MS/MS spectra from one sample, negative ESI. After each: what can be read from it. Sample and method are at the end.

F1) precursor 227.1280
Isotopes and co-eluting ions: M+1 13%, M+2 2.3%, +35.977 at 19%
strong (>30%): 183.1383 [C11H19O2- (loss of CO2)] 227.1280 [C12H19O4- (precursor)]
medium (5-30%): 98.0005 [C4H2O3-•] 184.1418 165.1279 [C11H17O- (loss of CH2O3)] 209.1175 [C12H17O3- (loss of H2O)]
weak (<5%): 188.0304 59.0137 [C2H3O2-]
Annotation: Tentatively the lipid FA 12:2;O2 (C12H20O4, [M-H]-). (p = 0.55). RT = 478 s CE 35.

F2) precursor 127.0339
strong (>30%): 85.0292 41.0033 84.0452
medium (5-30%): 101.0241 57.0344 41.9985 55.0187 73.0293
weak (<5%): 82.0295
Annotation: Tentative composition C4H4N3O2-. The selected precursor is its M+1 isotope peak. The spectrum may be mixed. RT = 879 s CE 35.

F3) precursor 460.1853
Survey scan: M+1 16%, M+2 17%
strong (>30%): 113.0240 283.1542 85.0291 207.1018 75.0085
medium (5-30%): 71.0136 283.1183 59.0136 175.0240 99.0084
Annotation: By mass alone: 113.0240 C5H5O3-, 99.0084 C4H3O3-, 85.0291 C4H5O2-, 75.0085 C2H3O3-, 71.0136 C3H3O2-, 59.0136 C2H3O2-. Tentative formulas, best first: C17H36NO9P2-, score 0.33. RT = 384 s CE 35.

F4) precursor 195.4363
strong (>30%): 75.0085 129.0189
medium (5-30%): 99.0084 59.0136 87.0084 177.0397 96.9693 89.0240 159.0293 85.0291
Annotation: Unassigned. RT = 45 s CE 35.

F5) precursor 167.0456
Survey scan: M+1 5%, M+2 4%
strong (>30%): 123.0560 [C6H7N2O- (loss of CO2)] 66.0347 [C4H4N-] 67.0187 [C4H3O-]
medium (5-30%): 124.0401 [C6H6NO2- (loss of HNCO)] 100.0037 [C3H2NO3- (loss of C4H5N)] 74.0245 [C2H4NO2- (loss of C5H3NO)] 167.0456 [C7H7N2O3- (precursor)]
weak (<5%): 124.0594
Annotation: Tentatively 2-(1H-pyrrole-2-carbonylamino)acetic acid, O=C(O)CNC(=O)c1ccc[nH]1 (C7H8N2O3, [M-H]-). Class: Carboxylic acids and derivatives. (p = 0.54). RT = 178 s CE 35.
Ranked candidates for C7H8N2O3 [M-H]-: 2-(1H-pyrrole-2-carbonylamino)acetic acid, O=C(O)CNC(=O)c1ccc[nH]1, p=0.54; other, p=0.46

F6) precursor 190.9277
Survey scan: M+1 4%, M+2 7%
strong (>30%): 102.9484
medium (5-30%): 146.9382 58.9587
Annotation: Reads as inorganic or metal-containing ion. (p = 0.80). RT = 847 s CE 35.

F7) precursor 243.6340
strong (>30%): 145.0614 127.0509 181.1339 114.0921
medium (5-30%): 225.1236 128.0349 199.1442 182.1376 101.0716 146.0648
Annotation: Not annotated. RT = 348 s CE 35.

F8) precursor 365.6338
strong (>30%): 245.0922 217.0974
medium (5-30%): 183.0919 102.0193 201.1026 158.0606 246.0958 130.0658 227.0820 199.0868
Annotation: By mass alone: 130.0658 C9H8N-, 102.0193 C3H4NO3-. RT = 174 s CE 35.

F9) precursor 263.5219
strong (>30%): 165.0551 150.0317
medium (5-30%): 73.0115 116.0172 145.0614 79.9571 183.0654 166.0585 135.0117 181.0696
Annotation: No annotation. RT = 99 s CE 35.

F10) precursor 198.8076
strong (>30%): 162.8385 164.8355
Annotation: Reads as inorganic or metal-containing ion. (p = 0.80) The spectrum may be mixed. RT = 896 s CE 35.

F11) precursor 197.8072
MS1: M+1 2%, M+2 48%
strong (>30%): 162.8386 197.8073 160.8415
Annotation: Reads as inorganic or metal-containing ion. This scan alone may not settle the call. (p = 0.78). RT = 751 s CE 35.

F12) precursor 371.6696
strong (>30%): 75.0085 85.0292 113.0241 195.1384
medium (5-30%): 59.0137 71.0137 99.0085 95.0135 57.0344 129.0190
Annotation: By mass alone: 129.0190 C5H5O4-, 113.0241 C5H5O3-, 99.0085 C4H3O3-, 95.0135 C5H3O2-, 85.0292 C4H5O2-, 75.0085 C2H3O3-, 71.0137 C3H3O2-, 59.0137 C2H3O2-, 57.0344 C3H5O-. RT = 475 s CE 35.

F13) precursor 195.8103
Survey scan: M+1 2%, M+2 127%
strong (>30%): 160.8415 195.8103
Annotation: Reads as inorganic or metal-containing ion. (p = 0.80). RT = 8 s CE 35.

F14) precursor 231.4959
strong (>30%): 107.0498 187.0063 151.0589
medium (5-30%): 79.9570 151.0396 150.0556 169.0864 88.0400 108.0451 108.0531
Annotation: Unassigned. RT = 282 s CE 35.

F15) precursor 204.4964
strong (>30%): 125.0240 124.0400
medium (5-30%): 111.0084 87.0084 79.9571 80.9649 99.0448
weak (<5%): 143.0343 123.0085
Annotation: Not annotated. RT = 133 s CE 35.

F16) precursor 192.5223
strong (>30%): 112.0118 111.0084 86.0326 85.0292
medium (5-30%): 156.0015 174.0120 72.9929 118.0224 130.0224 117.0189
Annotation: No annotation. RT = 56 s CE 35.

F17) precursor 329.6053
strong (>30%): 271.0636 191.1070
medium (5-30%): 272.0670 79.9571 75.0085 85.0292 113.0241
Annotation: By mass alone: 113.0241 C5H5O3-, 85.0292 C4H5O2-, 75.0085 C2H3O3-. RT = 429 s CE 35.

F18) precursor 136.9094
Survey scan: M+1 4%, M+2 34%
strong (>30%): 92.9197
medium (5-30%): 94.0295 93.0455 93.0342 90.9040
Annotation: Mass differences fit CO2 to 92.9197. RT = 4 s CE 35.

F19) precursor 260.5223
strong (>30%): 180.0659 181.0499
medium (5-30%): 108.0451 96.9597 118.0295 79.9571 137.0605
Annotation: Unknown. RT = 313 s CE 35.

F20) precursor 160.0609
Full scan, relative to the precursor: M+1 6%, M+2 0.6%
strong (>30%): 74.0245 [C2H4NO2- glycinate] 116.0350 [C4H6NO3- (loss of C2H4O)]
medium (5-30%): 72.0452 [C3H6NO- (loss of C3H4O3)] 98.0244 [C4H4NO2- (loss of C2H6O2)] 160.0611 [C6H10NO4- (precursor)] 142.0506 [C6H8NO3- (loss of H2O)] 58.0297 [C2H4NO-]
Annotation: Likely N-acetyl-threonine, CC(=O)NC(C(=O)O)C(C)O (C6H11NO4, [M-H]-). (p = 0.82). RT = 68 s CE 35.
Ranked candidates for C6H11NO4 [M-H]-: N-acetyl-threonine, CC(=O)NC(C(=O)O)C(C)O, p=0.82; other, p=0.18

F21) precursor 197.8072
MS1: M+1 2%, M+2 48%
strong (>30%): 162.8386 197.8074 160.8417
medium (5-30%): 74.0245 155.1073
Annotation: No confident match or formula. RT = 463 s CE 35.

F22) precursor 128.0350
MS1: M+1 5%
strong (>30%): 85.0292 [C4H5O2- (loss of HNCO)] 128.0350 [C5H6NO3- (precursor)]
Annotation: Tentatively Pyroglutamic acid, O=C1CCC(C(=O)O)N1 (C5H7NO3, [M-H]-). (p = 0.57). RT = 120 s CE 35.
Ranked candidates for C5H7NO3 [M-H]-: Pyroglutamic acid, O=C1CCC(C(=O)O)N1, p=0.57; dimethadione, CC1(C)OC(=O)N=C1O, p=0.03; other, p=0.40

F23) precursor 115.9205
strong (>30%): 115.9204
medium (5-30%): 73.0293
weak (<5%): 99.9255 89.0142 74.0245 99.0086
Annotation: Not annotated. RT = 811 s CE 35.

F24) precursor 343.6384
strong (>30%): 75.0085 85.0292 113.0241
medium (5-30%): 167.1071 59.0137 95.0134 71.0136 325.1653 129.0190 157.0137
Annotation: By mass alone: 129.0190 C5H5O4-, 113.0241 C5H5O3-, 95.0134 C5H3O2-, 85.0292 C4H5O2-, 75.0085 C2H3O3-, 71.0136 C3H3O2-, 59.0137 C2H3O2-. RT = 448 s CE 35.

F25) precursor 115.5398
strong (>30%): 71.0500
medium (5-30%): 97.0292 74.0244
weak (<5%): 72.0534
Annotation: No annotation. RT = 149 s CE 35.

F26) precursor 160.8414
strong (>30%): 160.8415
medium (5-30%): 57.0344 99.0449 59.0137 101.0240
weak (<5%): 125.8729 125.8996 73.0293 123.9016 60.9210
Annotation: Not annotated. RT = 669 s CE 35.

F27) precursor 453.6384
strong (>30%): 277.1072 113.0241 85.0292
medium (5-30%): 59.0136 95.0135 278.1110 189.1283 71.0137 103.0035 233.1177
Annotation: By mass alone: 113.0241 C5H5O3-, 103.0035 C3H3O4-, 95.0135 C5H3O2-, 85.0292 C4H5O2-, 71.0137 C3H3O2-, 59.0136 C2H3O2-. RT = 408 s CE 35.

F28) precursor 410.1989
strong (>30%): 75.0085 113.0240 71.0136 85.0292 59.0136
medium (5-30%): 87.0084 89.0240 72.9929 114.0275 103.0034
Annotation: By mass alone: 113.0240 C5H5O3-, 103.0034 C3H3O4-, 89.0240 C3H5O3-, 87.0084 C3H3O3-, 85.0292 C4H5O2-, 75.0085 C2H3O3-, 72.9929 C2HO3-, 71.0136 C3H3O2-, 59.0136 C2H3O2-. The spectrum may be mixed. RT = 460 s CE 35.

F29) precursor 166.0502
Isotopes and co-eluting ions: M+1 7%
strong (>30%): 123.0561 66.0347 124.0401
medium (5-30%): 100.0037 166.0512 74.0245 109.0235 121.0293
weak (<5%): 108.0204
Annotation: Mass differences fit C2H2O to 124.0401. By mass alone: 124.0401 C6H6NO2-, 100.0037 C3H2NO3-, 74.0245 C2H4NO2-, 66.0347 C4H4N-. RT = 171 s CE 35.

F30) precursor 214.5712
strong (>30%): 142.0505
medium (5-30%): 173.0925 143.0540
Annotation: No confident match or formula. RT = 226 s CE 35.

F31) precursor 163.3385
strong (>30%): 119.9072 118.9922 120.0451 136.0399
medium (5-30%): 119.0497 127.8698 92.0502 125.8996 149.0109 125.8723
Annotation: Not annotated. RT = 794 s CE 35.

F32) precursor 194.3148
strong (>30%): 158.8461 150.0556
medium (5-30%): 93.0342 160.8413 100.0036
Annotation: No confident match or formula. RT = 865 s CE 35.

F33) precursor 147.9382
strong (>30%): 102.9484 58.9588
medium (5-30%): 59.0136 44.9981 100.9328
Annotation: Likely iron adduct ion: FeC3H5OCl-. (p = 0.89) The spectrum may be mixed. RT = 5 s CE 35.

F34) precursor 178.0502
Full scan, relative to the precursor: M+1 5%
strong (>30%): 134.0607 [C8H8NO- (loss of CO2)] 178.0503 [C9H8NO3- (precursor)]
medium (5-30%): 116.0172 135.0643 74.0068
Annotation: Tentative composition C9H8NO3-. This spectrum alone may not be enough to confirm it. (p = 0.84). RT = 248 s CE 35.

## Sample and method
MS platform: Thermo Orbitrap Exploris 480
Run type: pooled QC
Sample: material: Urine; chromatography: Reversed phase; ACQUITY UPLC HSS C18 (100 x 2.1mm,1.8um); sample source: Solvent Mixture
Title: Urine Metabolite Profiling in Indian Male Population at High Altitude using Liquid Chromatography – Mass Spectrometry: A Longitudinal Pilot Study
